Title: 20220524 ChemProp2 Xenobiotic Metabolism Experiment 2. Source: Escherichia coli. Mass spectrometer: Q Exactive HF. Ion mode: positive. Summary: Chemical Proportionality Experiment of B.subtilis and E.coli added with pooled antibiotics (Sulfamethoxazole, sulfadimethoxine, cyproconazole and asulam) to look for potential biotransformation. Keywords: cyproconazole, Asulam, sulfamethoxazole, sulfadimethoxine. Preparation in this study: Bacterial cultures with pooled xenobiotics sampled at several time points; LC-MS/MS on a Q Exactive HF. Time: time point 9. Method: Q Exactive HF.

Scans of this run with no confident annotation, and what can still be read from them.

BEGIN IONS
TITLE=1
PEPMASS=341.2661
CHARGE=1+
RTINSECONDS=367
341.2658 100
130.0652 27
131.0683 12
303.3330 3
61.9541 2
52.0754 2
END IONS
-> The ion is C18H38NaO4+. This ion alone may not settle the call.

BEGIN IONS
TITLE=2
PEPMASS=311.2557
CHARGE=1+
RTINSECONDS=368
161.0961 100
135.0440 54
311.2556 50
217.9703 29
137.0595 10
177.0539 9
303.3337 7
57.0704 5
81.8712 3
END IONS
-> Best ion formula, uncertain: C17H36NaO3+. This ion alone may not settle the call.

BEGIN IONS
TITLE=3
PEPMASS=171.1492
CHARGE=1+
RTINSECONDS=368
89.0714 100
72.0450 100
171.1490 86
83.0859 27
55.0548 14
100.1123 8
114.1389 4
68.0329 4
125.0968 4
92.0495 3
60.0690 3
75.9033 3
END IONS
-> Ion C9H19N2O+, likely [M+H]+ of C9H18N2O; structure open. Estimated probability 0.89.
Possible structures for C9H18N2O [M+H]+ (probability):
  3-Cyclohexyl-1,1-dimethylurea, CN(C)C(=O)NC1CCCCC1 0.28
  something else 0.72
Peak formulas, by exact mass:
  55.0548: C4H7+
  72.0450: C3H6NO+
  83.0859: C6H11+
  89.0714: C3H9N2O+
  100.1123: C6H14N+
  171.1490: C9H19N2O+ (precursor)
